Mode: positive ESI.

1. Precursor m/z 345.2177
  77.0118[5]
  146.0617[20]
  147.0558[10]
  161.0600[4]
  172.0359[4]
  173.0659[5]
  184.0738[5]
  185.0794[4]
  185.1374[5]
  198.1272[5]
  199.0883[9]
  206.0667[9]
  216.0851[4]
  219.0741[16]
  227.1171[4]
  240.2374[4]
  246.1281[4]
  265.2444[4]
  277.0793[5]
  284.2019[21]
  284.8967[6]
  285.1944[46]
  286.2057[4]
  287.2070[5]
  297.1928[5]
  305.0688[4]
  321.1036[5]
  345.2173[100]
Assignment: Ion formula probably C20H29N2O3+. A better scan would help confirm this. tR 350 s.

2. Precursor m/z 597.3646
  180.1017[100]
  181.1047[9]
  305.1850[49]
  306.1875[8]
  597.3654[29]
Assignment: Likely Stercobilinogen, CCC1C(=O)NC(Cc2[nH]c(Cc3[nH]c(CC4NC(=O)C(C)C4CC)c(C)c3CCC(=O)O)c(CCC(=O)O)c2C)C1C (C33H48N4O6, [M+H]+). Likely class: Tetrapyrroles and derivatives. (p = 0.72). tR 356 s.
Structure candidates for C33H48N4O6 [M+H]+, most likely first: Stercobilinogen, CCC1C(=O)NC(Cc2[nH]c(Cc3[nH]c(CC4NC(=O)C(C)C4CC)c(C)c3CCC(=O)O)c(CCC(=O)O)c2C)C1C, p=0.72 | something else, p=0.28

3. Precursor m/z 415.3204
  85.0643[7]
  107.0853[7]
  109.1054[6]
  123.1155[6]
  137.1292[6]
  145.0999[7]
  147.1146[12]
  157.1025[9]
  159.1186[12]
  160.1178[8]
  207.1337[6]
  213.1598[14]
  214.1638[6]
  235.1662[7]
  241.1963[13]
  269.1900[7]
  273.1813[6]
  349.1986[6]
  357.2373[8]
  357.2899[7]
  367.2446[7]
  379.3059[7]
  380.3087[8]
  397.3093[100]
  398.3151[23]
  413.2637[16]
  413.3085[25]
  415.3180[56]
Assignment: The ion is C27H43O3+. tR 356 s.

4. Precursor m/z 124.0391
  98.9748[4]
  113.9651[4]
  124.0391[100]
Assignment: The ion is C6H6NO2+. A better scan would help confirm this. tR 346 s.

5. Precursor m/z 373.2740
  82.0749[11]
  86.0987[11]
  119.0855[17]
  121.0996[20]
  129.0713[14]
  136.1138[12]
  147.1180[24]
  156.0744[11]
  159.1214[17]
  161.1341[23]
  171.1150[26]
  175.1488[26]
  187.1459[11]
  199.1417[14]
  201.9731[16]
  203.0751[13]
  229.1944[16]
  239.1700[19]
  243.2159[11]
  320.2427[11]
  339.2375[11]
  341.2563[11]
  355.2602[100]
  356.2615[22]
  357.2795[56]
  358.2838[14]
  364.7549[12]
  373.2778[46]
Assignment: Ion formula probably C24H37O3+. Some main peaks are unassigned, so the spectrum may be mixed. tR 348 s.

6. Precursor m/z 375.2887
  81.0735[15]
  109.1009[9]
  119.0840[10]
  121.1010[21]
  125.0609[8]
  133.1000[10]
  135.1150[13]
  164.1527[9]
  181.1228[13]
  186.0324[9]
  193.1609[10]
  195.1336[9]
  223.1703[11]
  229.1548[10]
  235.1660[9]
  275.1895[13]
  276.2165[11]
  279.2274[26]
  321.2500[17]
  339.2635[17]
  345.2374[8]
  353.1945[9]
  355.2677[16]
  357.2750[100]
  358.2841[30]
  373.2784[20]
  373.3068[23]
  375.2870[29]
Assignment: The ion is C24H39O3+. tR 351 s.

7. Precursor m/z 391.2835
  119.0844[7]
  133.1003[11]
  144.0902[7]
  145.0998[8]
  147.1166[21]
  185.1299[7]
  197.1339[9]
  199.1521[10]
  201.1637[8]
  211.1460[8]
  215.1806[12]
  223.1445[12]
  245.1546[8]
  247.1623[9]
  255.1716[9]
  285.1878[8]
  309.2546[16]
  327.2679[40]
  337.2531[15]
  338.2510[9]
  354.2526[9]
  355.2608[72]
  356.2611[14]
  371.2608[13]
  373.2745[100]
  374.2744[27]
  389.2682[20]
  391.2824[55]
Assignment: Main product ions: 373.2745 C24H37O3+, 355.2608 C24H35O2+, 327.2679 C23H35O+. [M+H]+ of C24H38O4; probably 12-Ketolithocholic acid, CC(CCC(=O)O)C1CCC2C3CCC4CC(O)CCC4(C)C3CC(=O)C12C or a near isomer. Likely class: Steroids and steroid derivatives. (p = 0.81). tR 358 s.
Structure candidates for C24H38O4 [M+H]+, most likely first: 12-Ketolithocholic acid, CC(CCC(=O)O)C1CCC2C3CCC4CC(O)CCC4(C)C3CC(=O)C12C, p=0.50 | CC(CCC(=O)O)C1CCC2C3CCC4CCCCC4(C)C3C(=O)C(O)C12C, p=0.07 | 3beta-Hydroxy-11-oxo-5beta-cholan-24-oic Acid, CC(CCC(=O)O)C1CCC2C3CCC4CC(O)CCC4(C)C3C(=O)CC12C, p=0.04 | 3a,7k-chenodeoxy-cholic-acid, CC(CCC(=O)O)C1CCC2C3C(=O)CC4CC(O)CCC4(C)C3CCC12C, p=0.04 | 7beta-Hydroxy-12-oxo-5beta-cholan-24-oic Acid, CC(CCC(=O)O)C1CCC2C3C(O)CC4CCCCC4(C)C3CC(=O)C12C, p=0.04 | something else, p=0.31

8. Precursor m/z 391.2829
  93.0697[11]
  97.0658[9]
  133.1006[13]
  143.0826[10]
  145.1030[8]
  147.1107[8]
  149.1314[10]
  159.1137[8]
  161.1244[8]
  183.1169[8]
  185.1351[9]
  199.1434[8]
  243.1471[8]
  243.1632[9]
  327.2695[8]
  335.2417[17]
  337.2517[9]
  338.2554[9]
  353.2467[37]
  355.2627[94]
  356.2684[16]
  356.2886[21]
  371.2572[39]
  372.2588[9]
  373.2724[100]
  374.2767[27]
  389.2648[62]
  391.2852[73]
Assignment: Fragments: 373.2724 C24H37O3+, 355.2627 C24H35O2+. The ion is C24H39O4+. tR 363 s.

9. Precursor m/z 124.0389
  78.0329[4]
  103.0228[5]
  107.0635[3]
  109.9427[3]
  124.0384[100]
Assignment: Likely formula C6H5NO2 ([M+H]+, ion C6H6NO2+). tR 345 s.

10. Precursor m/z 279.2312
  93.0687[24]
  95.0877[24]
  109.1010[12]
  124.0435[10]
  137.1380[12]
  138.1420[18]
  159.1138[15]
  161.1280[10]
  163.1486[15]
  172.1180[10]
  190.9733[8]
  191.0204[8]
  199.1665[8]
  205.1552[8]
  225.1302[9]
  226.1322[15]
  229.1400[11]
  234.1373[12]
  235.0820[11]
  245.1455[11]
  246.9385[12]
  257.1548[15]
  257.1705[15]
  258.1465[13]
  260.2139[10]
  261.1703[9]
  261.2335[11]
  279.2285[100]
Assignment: By mass alone: 163.1486 C12H19+, 109.1010 C8H13+. tR 355 s.

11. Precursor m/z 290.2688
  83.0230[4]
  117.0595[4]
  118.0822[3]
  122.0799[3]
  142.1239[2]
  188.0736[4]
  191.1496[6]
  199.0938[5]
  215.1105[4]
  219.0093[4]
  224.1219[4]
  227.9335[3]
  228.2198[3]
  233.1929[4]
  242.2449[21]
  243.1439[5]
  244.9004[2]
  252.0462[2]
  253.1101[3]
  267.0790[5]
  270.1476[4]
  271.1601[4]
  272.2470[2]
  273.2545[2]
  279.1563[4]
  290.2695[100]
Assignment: Ion formula probably C16H36NO3+. A better scan would help confirm this. tR 346 s.

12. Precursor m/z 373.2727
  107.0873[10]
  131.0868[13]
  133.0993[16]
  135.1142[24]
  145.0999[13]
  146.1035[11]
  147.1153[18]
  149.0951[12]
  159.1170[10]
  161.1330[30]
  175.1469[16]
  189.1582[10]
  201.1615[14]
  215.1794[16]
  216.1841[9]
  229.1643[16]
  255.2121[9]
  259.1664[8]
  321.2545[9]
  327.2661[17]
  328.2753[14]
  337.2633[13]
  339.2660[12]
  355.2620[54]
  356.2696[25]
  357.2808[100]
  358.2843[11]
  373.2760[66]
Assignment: Precursor loses H2O to 355.2620, CH2O2 to 327.2661. By mass alone: 161.1330 C12H17+, 159.1170 C12H15+, 145.0999 C11H13+. tR 359 s.

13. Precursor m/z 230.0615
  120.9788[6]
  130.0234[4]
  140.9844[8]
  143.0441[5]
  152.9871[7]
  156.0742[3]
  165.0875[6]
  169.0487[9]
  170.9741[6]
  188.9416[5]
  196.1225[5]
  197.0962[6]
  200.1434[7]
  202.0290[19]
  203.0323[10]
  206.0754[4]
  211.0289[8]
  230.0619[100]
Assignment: Ion formula probably C13H12NOS+. This spectrum alone may not be enough to confirm it. tR 352 s.

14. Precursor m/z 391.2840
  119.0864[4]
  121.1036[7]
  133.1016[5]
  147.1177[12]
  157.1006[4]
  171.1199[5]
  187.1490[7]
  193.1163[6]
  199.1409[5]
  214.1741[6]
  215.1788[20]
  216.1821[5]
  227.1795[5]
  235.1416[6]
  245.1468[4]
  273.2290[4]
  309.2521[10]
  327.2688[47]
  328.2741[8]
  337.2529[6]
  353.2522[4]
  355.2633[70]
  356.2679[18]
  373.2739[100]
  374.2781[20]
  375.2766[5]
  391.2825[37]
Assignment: [M+H]+ of C24H38O4; a weak lead is 12-Ketolithocholic acid, CC(CCC(=O)O)C1CCC2C3CCC4CC(O)CCC4(C)C3CC(=O)C12C or something close to it. Likely class: Steroids and steroid derivatives. (p = 0.52). tR 350 s.
Structure candidates for C24H38O4 [M+H]+, most likely first: 12-Ketolithocholic acid, CC(CCC(=O)O)C1CCC2C3CCC4CC(O)CCC4(C)C3CC(=O)C12C, p=0.24 | 3beta-Hydroxy-11-oxo-5beta-cholan-24-oic Acid, CC(CCC(=O)O)C1CCC2C3CCC4CC(O)CCC4(C)C3C(=O)CC12C, p=0.08 | 3a,7k-chenodeoxy-cholic-acid, CC(CCC(=O)O)C1CCC2C3C(=O)CC4CC(O)CCC4(C)C3CCC12C, p=0.05 | something else, p=0.63

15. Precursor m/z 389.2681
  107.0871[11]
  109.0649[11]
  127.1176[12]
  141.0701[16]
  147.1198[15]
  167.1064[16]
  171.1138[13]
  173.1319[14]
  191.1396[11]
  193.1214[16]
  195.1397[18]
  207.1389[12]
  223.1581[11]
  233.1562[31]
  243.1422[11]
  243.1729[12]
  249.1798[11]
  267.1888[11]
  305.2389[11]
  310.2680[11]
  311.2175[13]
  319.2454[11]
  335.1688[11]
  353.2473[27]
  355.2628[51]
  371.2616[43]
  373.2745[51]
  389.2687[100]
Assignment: The ion is C24H37O4+. tR 357 s.

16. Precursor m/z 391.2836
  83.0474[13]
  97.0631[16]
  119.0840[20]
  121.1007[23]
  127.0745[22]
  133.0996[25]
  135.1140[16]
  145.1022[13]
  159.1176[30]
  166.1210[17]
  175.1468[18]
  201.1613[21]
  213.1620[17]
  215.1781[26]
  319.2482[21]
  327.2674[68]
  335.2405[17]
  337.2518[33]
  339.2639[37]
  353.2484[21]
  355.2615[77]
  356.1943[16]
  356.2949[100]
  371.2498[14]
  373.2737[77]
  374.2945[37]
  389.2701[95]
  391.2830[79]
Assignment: The ion is C24H39O4+. A better scan would help confirm this. tR 361 s.

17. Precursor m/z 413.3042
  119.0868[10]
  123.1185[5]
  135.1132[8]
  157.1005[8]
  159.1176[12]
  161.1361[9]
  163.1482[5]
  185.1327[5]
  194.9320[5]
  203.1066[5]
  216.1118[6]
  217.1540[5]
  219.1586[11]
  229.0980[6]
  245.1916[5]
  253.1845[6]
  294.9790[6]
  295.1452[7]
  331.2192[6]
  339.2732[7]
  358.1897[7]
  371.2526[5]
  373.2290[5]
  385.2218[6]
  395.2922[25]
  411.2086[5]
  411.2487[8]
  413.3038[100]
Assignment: Peaks explained: 395.2922 C27H39O2+, 157.1005 C12H13+. The ion is C27H41O3+. tR 348 s.

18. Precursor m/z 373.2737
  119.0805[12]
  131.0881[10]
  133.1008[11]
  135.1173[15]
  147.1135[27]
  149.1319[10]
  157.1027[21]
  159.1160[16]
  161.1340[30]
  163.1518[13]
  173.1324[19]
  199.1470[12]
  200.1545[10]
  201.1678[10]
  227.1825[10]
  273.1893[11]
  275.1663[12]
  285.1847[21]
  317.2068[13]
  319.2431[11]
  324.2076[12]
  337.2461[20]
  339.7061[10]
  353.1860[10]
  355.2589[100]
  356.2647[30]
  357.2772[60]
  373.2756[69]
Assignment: Precursor loses 3 H2O to 319.2431. By mass alone: 173.1324 C13H17+, 159.1160 C12H15+, 149.1319 C11H17+, 135.1173 C10H15+, 133.1008 C10H13+, 119.0805 C4H11N2O2+. tR 358 s.

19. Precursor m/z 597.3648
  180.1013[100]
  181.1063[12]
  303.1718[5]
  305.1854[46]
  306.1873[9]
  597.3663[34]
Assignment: Likely Stercobilinogen, CCC1C(=O)NC(Cc2[nH]c(Cc3[nH]c(CC4NC(=O)C(C)C4CC)c(C)c3CCC(=O)O)c(CCC(=O)O)c2C)C1C (C33H48N4O6, [M+H]+). Likely class: Tetrapyrroles and derivatives. (p = 0.72). tR 355 s.
Structure candidates for C33H48N4O6 [M+H]+, most likely first: Stercobilinogen, CCC1C(=O)NC(Cc2[nH]c(Cc3[nH]c(CC4NC(=O)C(C)C4CC)c(C)c3CCC(=O)O)c(CCC(=O)O)c2C)C1C, p=0.72 | something else, p=0.28

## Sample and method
Organism or sample type: Mus musculus
Mass spectrometer: maXis
Preparation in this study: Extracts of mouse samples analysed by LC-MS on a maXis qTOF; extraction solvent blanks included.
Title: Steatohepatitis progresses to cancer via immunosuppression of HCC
Keywords: HCC, NAFLD, NASH
